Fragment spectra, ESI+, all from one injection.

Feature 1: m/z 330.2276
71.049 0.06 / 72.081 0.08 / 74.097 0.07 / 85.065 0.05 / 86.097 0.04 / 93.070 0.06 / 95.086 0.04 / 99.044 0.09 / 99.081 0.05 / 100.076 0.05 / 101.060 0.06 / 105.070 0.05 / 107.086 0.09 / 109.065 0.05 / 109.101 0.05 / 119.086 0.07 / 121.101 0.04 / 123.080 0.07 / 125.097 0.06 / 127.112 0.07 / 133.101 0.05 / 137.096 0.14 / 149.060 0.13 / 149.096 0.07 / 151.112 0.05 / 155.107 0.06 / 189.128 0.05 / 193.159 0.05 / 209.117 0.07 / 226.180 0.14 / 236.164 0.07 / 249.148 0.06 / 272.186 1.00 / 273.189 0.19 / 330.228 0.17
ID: Tentative composition C17H32NO5+. This scan alone may not settle the call. Eluted at 2.7 min.
Assigned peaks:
- 330.228 C17H32NO5+ precursor
- 272.186 C14H26NO4+ loss of C3H6O
- 249.148 C15H21O3+ loss of C2H11NO2
- 236.164 C14H22NO2+ loss of C3H10O3
- 226.180 C13H24NO2+
- 193.159 C13H21O+
- 155.107 C9H15O2+
- 151.112 C10H15O+
- 149.096 C10H13O+
- 149.060 C9H9O2+
- 137.096 C9H13O+
- 133.101 C10H13+
- 127.112 C8H15O+
- 125.097 C8H13O+
- 123.080 C8H11O+
- 121.101 C9H13+
- 119.086 C9H11+
- 109.101 C8H13+
- 109.065 C7H9O+
- 107.086 C8H11+
- 105.070 C8H9+
- 101.060 C5H9O2+
- 99.081 C6H11O+
- 99.044 C5H7O2+
- 95.086 C7H11+
- 93.070 C7H9+
- 85.065 C5H9O+
- 71.049 C4H7O+

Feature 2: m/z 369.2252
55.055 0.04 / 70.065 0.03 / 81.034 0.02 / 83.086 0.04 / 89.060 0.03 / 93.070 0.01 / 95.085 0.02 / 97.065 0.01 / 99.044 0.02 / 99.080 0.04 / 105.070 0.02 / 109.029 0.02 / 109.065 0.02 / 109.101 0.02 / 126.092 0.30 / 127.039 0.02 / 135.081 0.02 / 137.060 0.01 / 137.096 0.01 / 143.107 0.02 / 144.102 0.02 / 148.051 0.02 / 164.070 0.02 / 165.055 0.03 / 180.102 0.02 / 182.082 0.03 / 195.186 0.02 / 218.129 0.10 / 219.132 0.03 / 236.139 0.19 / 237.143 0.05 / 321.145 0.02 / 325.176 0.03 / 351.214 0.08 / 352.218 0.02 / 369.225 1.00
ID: Losses from the precursor: H2O to 351.214. Fragments with one fitting formula: 144.102 C7H14NO2+, 135.081 C9H11O+, 127.039 C6H7O3+, 126.092 C7H12NO+, 109.101 C8H13+, 109.065 C7H9O+, 109.029 C6H5O2+, 105.070 C8H9+, 99.080 C6H11O+, 99.044 C5H7O2+, 95.085 C7H11+, 89.060 C4H9O2+, 83.086 C6H11+, 81.034 C5H5O+, 70.065 C4H8N+, 55.055 C4H7+. Formula: undetermined. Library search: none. Eluted at 2.7 min.

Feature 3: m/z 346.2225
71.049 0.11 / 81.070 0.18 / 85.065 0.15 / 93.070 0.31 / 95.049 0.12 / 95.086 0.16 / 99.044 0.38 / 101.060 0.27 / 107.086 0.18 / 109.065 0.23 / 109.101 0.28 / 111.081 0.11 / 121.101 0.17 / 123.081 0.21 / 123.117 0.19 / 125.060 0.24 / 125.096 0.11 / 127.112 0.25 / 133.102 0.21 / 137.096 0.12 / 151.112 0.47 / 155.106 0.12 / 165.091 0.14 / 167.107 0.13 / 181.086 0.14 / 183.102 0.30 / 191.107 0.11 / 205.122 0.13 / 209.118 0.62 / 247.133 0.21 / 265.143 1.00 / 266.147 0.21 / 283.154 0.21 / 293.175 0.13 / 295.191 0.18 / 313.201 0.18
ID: Ion C17H32NO6+, likely [M+NH4]+ of C17H28O6; structure open. Eluted at 2.7 min.
Assigned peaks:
- 293.175 C17H25O4+ loss of 2 H2O + NH3
- 283.154 C15H23O5+ loss of C2H9NO
- 265.143 C15H21O4+ loss of C2H11NO2
- 247.133 C15H19O3+ loss of C2H13NO3
- 183.102 C10H15O3+
- 181.086 C10H13O3+
- 167.107 C10H15O2+
- 165.091 C10H13O2+
- 155.106 C9H15O2+
- 151.112 C10H15O+
- 137.096 C9H13O+
- 133.102 C10H13+
- 127.112 C8H15O+
- 125.096 C8H13O+
- 125.060 C7H9O2+
- 123.117 C9H15+
- 123.081 C8H11O+
- 121.101 C9H13+
- 111.081 C7H11O+
- 109.101 C8H13+
- 109.065 C7H9O+
- 107.086 C8H11+
- 101.060 C5H9O2+
- 99.044 C5H7O2+
- 95.086 C7H11+
- 95.049 C6H7O+
- 93.070 C7H9+
- 85.065 C5H9O+
- 81.070 C6H9+
- 71.049 C4H7O+

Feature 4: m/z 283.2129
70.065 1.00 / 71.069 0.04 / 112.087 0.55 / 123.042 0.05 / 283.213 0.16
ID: Candidate ion formulas, none certain: C14H27N4O2+ (score 0.68, explains 69%). If right, neutral C14H26N4O2, [M+H]+. Assuming C14H27N4O2+: main product ions: 112.087 C5H10N3+, 70.065 C4H8N+. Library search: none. Eluted at 2.8 min.

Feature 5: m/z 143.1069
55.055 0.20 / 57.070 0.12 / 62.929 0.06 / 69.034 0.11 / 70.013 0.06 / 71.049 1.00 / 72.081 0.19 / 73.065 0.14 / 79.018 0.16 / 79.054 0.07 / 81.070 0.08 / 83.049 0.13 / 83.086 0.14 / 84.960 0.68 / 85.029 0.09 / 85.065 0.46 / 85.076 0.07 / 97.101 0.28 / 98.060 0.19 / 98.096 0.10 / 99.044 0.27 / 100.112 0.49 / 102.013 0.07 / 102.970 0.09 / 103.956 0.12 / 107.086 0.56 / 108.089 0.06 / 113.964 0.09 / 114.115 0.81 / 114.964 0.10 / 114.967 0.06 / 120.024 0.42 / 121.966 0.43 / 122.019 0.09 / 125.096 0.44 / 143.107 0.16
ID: Ion C8H15O2+, likely [M+H]+ of C8H14O2; structure open. Eluted at 2.8 min.
Assigned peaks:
- 143.107 C8H15O2+ precursor
- 125.096 C8H13O+ loss of H2O
- 107.086 C8H11+ loss of 2 H2O
- 99.044 C5H7O2+ loss of C3H8
- 97.101 C7H13+ loss of CH2O2
- 85.065 C5H9O+ loss of C3H6O
- 85.029 C4H5O2+ loss of C4H10
- 83.086 C6H11+ loss of C2H4O2
- 83.049 C5H7O+ loss of C3H8O
- 81.070 C6H9+ loss of C2H6O2
- 79.054 C6H7+ loss of C2H8O2
- 73.065 C4H9O+ loss of C4H6O
- 71.049 C4H7O+ loss of C4H8O
- 69.034 C4H5O+ loss of C4H10O
- 57.070 C4H9+ loss of C4H6O2
- 55.055 C4H7+ loss of C4H8O2

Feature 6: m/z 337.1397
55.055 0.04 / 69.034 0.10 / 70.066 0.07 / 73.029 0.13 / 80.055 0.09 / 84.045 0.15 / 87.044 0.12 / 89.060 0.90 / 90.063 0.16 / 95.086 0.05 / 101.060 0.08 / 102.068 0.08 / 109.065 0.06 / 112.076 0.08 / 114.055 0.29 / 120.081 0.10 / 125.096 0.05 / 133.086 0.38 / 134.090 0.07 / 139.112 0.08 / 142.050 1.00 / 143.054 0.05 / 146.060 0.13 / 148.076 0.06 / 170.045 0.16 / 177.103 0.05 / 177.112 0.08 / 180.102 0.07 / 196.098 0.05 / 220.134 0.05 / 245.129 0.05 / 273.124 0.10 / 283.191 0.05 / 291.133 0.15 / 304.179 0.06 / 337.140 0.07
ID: Tentative composition C16H21N2O6+. This ion alone may not settle the call. Eluted at 2.8 min.
Assigned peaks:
- 337.140 C16H21N2O6+ precursor
- 291.133 C15H19N2O4+ loss of CH2O2
- 273.124 C15H17N2O3+ loss of CH2O2 + H2O
- 245.129 C14H17N2O2+ loss of C2H4O4
- 220.134 C13H18NO2+
- 196.098 C10H14NO3+
- 180.102 C10H14NO2+
- 177.112 C8H17O4+
- 177.103 C10H13N2O+
- 170.045 C7H8NO4+
- 148.076 C9H10NO+
- 146.060 C9H8NO+
- 142.050 C6H8NO3+
- 139.112 C9H15O+
- 133.086 C6H13O3+
- 125.096 C8H13O+
- 120.081 C8H10N+
- 114.055 C5H8NO2+
- 112.076 C6H10NO+
- 109.065 C7H9O+
- 101.060 C5H9O2+
- 95.086 C7H11+
- 89.060 C4H9O2+
- 87.044 C4H7O2+
- 84.045 C4H6NO+
- 73.029 C3H5O2+
- 70.066 C4H8N+
- 69.034 C4H5O+
- 55.055 C4H7+

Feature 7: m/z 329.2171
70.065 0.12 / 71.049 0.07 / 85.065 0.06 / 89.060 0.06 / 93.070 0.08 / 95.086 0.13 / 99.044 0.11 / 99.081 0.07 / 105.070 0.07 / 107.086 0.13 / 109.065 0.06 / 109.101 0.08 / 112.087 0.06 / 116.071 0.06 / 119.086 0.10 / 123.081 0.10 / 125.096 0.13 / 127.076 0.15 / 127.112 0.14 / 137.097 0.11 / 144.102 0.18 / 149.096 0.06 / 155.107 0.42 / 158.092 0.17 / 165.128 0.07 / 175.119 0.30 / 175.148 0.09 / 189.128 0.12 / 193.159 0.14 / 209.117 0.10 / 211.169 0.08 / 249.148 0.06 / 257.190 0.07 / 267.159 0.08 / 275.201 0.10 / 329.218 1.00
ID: Fragments with one fitting formula: 158.092 C6H12N3O2+, 144.102 C7H14NO2+, 127.112 C8H15O+, 127.076 C7H11O2+, 125.096 C8H13O+, 123.081 C8H11O+, 119.086 C9H11+, 116.071 C5H10NO2+, 112.087 C5H10N3+, 109.101 C8H13+, 109.065 C7H9O+, 107.086 C8H11+, 105.070 C8H9+, 99.081 C6H11O+, 99.044 C5H7O2+, 95.086 C7H11+, 93.070 C7H9+, 89.060 C4H9O2+, 85.065 C5H9O+, 71.049 C4H7O+, 70.065 C4H8N+. Commonly read as 70.065 (proline immonium), though other structures fit. Formula: undetermined. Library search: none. Eluted at 2.8 min.

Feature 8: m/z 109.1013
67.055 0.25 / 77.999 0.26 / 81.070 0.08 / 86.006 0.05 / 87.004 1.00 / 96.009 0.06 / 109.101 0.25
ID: Ion formula C8H13+; adduct and structure open. This scan alone may not settle the call. Much of the strong signal is not assigned to this ion. Eluted at 2.8 min.

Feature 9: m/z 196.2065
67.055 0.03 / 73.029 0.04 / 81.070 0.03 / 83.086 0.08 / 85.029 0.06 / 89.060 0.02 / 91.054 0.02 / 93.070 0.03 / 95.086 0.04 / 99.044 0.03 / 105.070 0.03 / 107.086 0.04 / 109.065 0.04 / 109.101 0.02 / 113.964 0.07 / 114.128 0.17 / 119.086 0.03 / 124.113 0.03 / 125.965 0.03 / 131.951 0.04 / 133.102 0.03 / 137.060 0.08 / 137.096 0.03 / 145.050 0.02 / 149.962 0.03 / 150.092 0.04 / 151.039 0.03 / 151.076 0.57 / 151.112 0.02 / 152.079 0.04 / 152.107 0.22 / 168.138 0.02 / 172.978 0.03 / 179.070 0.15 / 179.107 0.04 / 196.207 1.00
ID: Tentative composition C13H26N+. Eluted at 2.8 min.

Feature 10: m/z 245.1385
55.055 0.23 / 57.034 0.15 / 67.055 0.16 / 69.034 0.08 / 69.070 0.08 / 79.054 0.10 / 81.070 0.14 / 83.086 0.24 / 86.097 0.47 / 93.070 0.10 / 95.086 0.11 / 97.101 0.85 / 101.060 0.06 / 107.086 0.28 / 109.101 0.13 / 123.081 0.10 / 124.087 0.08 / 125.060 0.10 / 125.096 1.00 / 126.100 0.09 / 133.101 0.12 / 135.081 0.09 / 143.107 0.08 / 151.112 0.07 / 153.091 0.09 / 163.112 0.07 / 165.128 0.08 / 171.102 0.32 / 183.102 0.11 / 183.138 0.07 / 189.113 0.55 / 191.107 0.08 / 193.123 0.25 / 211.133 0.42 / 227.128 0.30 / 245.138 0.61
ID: Losses from the precursor: H2O to 227.128, C6H10O5 to 83.086. Fragments with one fitting formula: 171.102 C9H15O3+, 165.128 C11H17O+, 151.112 C10H15O+, 143.107 C8H15O2+, 125.096 C8H13O+, 125.060 C7H9O2+, 124.087 C6H10N3+, 123.081 C8H11O+, 109.101 C8H13+, 107.086 C8H11+, 101.060 C5H9O2+, 97.101 C7H13+, 95.086 C7H11+, 93.070 C7H9+, 86.097 C5H12N+, 83.086 C6H11+, 81.070 C6H9+, 79.054 C6H7+, 69.070 C5H9+, 69.034 C4H5O+, 67.055 C5H7+, 57.034 C3H5O+, 55.055 C4H7+. Commonly read as 86.097 (leucine or isoleucine immonium), though other structures fit. Formula: undetermined. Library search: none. Eluted at 2.8 min.

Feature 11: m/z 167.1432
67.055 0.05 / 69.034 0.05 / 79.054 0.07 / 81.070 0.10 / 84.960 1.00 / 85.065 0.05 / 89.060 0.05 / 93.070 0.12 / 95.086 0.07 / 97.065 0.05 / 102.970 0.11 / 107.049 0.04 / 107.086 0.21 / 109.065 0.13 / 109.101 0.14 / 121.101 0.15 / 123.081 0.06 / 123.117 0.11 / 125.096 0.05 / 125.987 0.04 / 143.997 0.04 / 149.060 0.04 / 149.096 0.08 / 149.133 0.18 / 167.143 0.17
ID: Ion C11H19O+, likely [M+H]+ of C11H18O; structure open. Eluted at 2.9 min.

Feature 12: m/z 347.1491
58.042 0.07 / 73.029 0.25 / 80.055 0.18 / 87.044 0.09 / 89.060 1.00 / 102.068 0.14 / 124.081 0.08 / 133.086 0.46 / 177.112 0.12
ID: Ion C19H23O6+, likely [M+H]+ of C19H22O6; structure open. This scan alone may not settle the call. Eluted at 2.9 min.
Assigned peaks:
- 177.112 C8H17O4+
- 133.086 C6H13O3+
- 89.060 C4H9O2+
- 87.044 C4H7O2+
- 73.029 C3H5O2+

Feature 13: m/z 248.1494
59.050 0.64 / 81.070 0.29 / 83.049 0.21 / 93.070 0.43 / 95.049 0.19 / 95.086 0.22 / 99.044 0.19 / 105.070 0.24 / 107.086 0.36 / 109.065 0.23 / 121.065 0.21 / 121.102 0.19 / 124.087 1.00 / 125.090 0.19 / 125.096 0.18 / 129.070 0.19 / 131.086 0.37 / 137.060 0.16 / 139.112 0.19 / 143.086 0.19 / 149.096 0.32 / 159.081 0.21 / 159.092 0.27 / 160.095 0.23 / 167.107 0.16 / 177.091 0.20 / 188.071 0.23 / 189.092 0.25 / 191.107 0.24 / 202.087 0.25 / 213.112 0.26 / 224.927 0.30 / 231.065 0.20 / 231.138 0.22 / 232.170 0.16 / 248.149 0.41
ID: Ion C11H22NO5+, likely [M+NH4]+ of C11H18O5; structure open. This scan alone may not settle the call. Eluted at 2.9 min.
Assigned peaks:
- 248.149 C11H22NO5+ precursor
- 213.112 C11H17O4+ loss of H2O + NH3
- 177.091 C11H13O2+ loss of H9NO3
- 167.107 C10H15O2+ loss of CH7NO3
- 159.081 C11H11O+ loss of H11NO4
- 149.096 C10H13O+ loss of CH9NO4
- 139.112 C9H15O+
- 137.060 C8H9O2+
- 131.086 C10H11+
- 129.070 C10H9+
- 125.096 C8H13O+
- 121.102 C9H13+
- 121.065 C8H9O+
- 109.065 C7H9O+
- 107.086 C8H11+
- 105.070 C8H9+
- 99.044 C5H7O2+
- 95.086 C7H11+
- 95.049 C6H7O+
- 93.070 C7H9+
- 83.049 C5H7O+
- 81.070 C6H9+
- 59.050 C3H7O+

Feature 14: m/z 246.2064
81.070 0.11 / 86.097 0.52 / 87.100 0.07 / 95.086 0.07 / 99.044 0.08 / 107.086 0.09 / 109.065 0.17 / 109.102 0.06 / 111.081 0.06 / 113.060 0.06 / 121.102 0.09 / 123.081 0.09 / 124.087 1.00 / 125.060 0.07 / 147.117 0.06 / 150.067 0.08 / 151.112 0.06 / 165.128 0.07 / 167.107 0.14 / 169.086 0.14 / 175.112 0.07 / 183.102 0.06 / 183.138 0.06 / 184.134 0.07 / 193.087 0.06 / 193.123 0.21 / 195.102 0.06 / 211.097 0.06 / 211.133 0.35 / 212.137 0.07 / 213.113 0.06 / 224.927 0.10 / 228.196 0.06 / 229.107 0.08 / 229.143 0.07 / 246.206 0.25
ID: Tentative composition C13H28NO3+. The call may need more than this one scan. Eluted at 2.9 min.

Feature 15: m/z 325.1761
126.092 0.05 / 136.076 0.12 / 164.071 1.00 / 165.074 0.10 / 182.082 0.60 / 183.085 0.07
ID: Tentative composition C16H25N2O5+. This ion alone may not settle the call. Eluted at 2.9 min.
Assigned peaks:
- 182.082 C9H12NO3+
- 164.071 C9H10NO2+
- 136.076 C8H10NO+
- 126.092 C7H12NO+

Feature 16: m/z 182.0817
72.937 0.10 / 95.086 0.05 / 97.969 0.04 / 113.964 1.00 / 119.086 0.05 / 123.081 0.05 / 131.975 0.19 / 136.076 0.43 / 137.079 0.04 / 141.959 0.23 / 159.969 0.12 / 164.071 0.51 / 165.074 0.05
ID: Ion C9H12NO3+, likely [M+H]+ of C9H11NO3; structure open. Much of the strong signal is not assigned to this ion. Eluted at 2.9 min.

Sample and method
Source: Homo sapiens
Mass spectrometer: Q Exactive
Study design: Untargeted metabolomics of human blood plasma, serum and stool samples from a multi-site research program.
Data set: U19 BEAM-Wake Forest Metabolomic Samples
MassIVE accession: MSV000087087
